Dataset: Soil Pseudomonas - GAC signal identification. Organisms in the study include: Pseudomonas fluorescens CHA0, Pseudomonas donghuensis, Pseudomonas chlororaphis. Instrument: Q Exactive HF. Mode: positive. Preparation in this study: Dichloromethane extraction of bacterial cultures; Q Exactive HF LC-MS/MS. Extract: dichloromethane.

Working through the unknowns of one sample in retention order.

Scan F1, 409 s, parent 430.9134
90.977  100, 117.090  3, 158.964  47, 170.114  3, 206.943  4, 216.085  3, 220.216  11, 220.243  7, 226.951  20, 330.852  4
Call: Reads as salt cluster ion (C6H6O12Na7+). Estimated probability 0.84.

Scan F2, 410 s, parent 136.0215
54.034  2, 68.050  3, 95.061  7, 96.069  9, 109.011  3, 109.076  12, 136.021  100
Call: Tentative composition C7H6NS+.

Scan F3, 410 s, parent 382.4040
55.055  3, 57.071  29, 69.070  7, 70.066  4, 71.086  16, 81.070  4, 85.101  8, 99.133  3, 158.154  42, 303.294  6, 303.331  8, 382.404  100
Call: Ion C25H52NO+, likely [M+H]+ of C25H51NO; structure open. Estimated probability 0.88.
Annotated peaks: 55.055 C4H7+; 57.071 C4H9+; 69.070 C5H9+; 70.066 C4H8N+; 71.086 C5H11+; 81.070 C6H9+; 85.101 C6H13+; 158.154 C9H20NO+; 382.404 C25H52NO+ (precursor)

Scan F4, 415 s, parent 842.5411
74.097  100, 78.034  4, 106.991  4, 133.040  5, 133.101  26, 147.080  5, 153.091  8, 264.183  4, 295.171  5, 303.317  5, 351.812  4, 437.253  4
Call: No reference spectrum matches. Formula: undetermined. Low-mass fragments fit 133.101 C10H13+, 74.097 C4H12N+.

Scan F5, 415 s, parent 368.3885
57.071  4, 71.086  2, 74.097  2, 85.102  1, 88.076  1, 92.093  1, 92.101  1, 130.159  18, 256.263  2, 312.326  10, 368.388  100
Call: Tentatively N,N-dibutylhexadecanamide, CCCCCCCCCCCCCCCC(=O)N(CCCC)CCCC or a related isomer (C24H49NO, [M+H]+). Likely class: Fatty Acyls. Estimated probability 0.50.
Candidates for C24H49NO [M+H]+, with the chance of each: 50% N,N-dibutylhexadecanamide, CCCCCCCCCCCCCCCC(=O)N(CCCC)CCCC; 50% other
Annotated peaks: 57.071 C4H9+; 71.086 C5H11+; 74.097 C4H12N+; 85.102 C6H13+; 88.076 C4H10NO+; 130.159 C8H20N+; 256.263 C16H34NO+; 312.326 C20H42NO+ loss of C4H8; 368.388 C24H50NO+ (precursor)

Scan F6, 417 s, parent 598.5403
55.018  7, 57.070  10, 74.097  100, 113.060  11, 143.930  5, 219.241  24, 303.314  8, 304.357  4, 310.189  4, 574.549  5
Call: Tentative composition C36H72NO5+. Estimated probability 0.54.
Annotated peaks: 55.018 C3H3O+; 57.070 C4H9+; 74.097 C4H12N+; 113.060 C6H9O2+

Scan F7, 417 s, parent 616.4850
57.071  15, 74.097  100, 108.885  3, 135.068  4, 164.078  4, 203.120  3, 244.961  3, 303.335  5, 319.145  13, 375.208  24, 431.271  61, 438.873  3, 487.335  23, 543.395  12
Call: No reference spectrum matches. Candidate ion formulas, none certain: C38H67NO3P+ (70% of fragment height). Low-mass fragments fit 74.097 C4H12N+.

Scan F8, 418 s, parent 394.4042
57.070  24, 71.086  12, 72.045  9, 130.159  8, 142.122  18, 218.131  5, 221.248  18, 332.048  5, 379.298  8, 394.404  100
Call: Tentative composition C26H52NO+. Estimated probability 0.83.
Annotated peaks: 57.070 C4H9+; 71.086 C5H11+; 72.045 C3H6NO+; 130.159 C8H20N+; 142.122 C8H16NO+; 394.404 C26H52NO+ (precursor)

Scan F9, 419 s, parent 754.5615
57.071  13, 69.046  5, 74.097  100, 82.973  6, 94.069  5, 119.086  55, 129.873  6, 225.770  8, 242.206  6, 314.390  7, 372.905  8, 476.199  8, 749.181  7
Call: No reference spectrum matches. Candidate ion formulas, none certain: C46H76NO7+ (37% of fragment height). Low-mass fragments fit 119.086 C9H11+, 74.097 C4H12N+.

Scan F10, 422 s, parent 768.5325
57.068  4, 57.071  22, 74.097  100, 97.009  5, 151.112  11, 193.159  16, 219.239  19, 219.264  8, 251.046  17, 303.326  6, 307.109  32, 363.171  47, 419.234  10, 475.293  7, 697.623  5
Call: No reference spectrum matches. Formula: undetermined. Low-mass fragments fit 151.112 C10H15O+, 74.097 C4H12N+.

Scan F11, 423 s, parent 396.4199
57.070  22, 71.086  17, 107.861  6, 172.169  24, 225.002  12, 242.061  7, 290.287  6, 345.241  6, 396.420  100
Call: Ion C26H54NO+, likely [M+H]+ of C26H53NO; structure open. Estimated probability 0.72.
Candidates for C26H53NO [M+H]+, with the chance of each: 34% N-hexadecyldecanamide, CCCCCCCCCCCCCCCCNC(=O)CCCCCCCCC; 4% 1-(hexadecylamino)dec-1-en-2-ol, CCCCCCCCCCCCCCCCNC=C(O)CCCCCCCC; 4% Hexacosanamide, CCCCCCCCCCCCCCCCCCCCCCCCCC(N)=O; 58% other
Annotated peaks: 57.070 C4H9+; 71.086 C5H11+; 172.169 C10H22NO+; 396.420 C26H54NO+ (precursor)

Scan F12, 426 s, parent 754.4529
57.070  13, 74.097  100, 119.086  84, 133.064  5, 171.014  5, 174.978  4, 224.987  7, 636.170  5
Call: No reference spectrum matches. Formula: undetermined. Low-mass fragments fit 119.086 C9H11+, 74.097 C4H12N+.

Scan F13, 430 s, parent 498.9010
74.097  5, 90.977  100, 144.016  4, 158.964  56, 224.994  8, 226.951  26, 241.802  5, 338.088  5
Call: Reads as salt cluster ion (C7H3O10F6Na6+). Estimated probability 0.96.

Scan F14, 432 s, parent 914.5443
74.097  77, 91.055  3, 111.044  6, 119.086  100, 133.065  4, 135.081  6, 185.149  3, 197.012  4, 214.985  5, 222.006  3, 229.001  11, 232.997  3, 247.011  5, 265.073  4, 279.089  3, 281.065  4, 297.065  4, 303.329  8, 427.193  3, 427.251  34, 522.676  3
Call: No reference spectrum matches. Formula: undetermined. Low-mass fragments fit 135.081 C9H11O+, 119.086 C9H11+, 111.044 C6H7O2+, 74.097 C4H12N+.

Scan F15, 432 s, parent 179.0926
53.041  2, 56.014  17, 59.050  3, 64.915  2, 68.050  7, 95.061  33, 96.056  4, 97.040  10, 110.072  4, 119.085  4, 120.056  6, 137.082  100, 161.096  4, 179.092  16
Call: Ion C8H11N4O+, likely [M+H]+ of C8H10N4O; structure open. Estimated probability 0.90.
Annotated peaks: 56.014 C2H2NO+; 68.050 C4H6N+; 95.061 C5H7N2+ loss of C3H4N2O; 97.040 C4H5N2O+ loss of C4H6N2; 110.072 C5H8N3+ loss of C3H3NO; 120.056 C6H6N3+ loss of C2H5NO; 137.082 C6H9N4+ loss of C2H2O; 179.092 C8H11N4O+ (precursor)

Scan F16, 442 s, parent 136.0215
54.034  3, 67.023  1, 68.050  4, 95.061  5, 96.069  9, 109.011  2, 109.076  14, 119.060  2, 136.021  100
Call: Tentative composition C7H6NS+.

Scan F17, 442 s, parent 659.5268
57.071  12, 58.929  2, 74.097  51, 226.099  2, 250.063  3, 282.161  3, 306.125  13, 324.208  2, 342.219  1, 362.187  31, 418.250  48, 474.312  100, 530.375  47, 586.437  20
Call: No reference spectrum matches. Candidate ion formulas, none certain: C40H72N2O3P+ (92% of fragment height). Low-mass fragments fit 74.097 C4H12N+.

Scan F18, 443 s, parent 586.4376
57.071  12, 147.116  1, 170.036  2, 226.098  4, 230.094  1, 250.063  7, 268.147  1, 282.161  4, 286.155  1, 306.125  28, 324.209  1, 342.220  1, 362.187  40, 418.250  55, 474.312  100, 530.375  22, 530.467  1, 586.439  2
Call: Ion C36H61NO3P+, likely [M+H]+ of C36H60NO3P; structure open. Likely class: Benzene and substituted derivatives. Estimated probability 0.82.
Candidates for C36H60NO3P [M+H]+, with the chance of each: 11% CCCCN(CCCC)P(=O)(Oc1ccc(C(C)(C)C)cc1C(C)(C)C)Oc1ccc(C(C)(C)C)cc1C(C)(C)C (in silico); 3% CC(C)(C)c1cc(C(C)(C)C)c(OP(N)(=O)Oc2c(C(C)(C)C)cc(C(C)(C)C)cc2C(C)(C)C)c(C(C)(C)C)c1 (in silico); 86% other
Annotated peaks: 57.071 C4H9+; 250.063 C12H13NO3P+; 306.125 C16H21NO3P+; 362.187 C20H29NO3P+; 418.250 C24H37NO3P+; 474.312 C28H45NO3P+; 530.375 C32H53NO3P+ loss of C4H8; 586.439 C36H61NO3P+ (precursor)

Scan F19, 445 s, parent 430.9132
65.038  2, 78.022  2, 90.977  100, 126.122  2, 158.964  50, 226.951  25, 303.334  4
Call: Reads as salt cluster ion (C6H6O12Na7+). Estimated probability 0.84.

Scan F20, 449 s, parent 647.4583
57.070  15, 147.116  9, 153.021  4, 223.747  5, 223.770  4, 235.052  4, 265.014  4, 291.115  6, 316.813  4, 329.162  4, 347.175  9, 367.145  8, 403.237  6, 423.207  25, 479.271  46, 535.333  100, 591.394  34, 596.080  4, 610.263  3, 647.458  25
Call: Likely Irgafos 168, CC(C)(C)c1ccc(OP(Oc2ccc(C(C)(C)C)cc2C(C)(C)C)Oc2ccc(C(C)(C)C)cc2C(C)(C)C)c(C(C)(C)C)c1 (C42H63O3P, [M+H]+). Likely class: Benzene and substituted derivatives. Estimated probability 0.78.
Candidates for C42H63O3P [M+H]+, with the chance of each: 78% Irgafos 168, CC(C)(C)c1ccc(OP(Oc2ccc(C(C)(C)C)cc2C(C)(C)C)Oc2ccc(C(C)(C)C)cc2C(C)(C)C)c(C(C)(C)C)c1; 22% other
Annotated peaks: 57.070 C4H9+ (*C(C)(C)C); 147.116 C11H15+; 235.052 C12H12O3P+; 291.115 C16H20O3P+; 367.145 C22H24O3P+; 479.271 C30H40O3P+; 535.333 C34H48O3P+; 647.458 C42H64O3P+ (precursor)

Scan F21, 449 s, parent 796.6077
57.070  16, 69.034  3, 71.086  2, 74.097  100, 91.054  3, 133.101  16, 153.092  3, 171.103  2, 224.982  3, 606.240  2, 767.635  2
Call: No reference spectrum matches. Formula: undetermined. Low-mass fragments fit 133.101 C10H13+, 74.097 C4H12N+.

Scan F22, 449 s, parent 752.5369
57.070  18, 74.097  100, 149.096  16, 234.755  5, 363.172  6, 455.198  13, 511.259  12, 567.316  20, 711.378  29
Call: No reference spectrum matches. Formula: undetermined. Low-mass fragments fit 74.097 C4H12N+, 57.070 C4H9+.
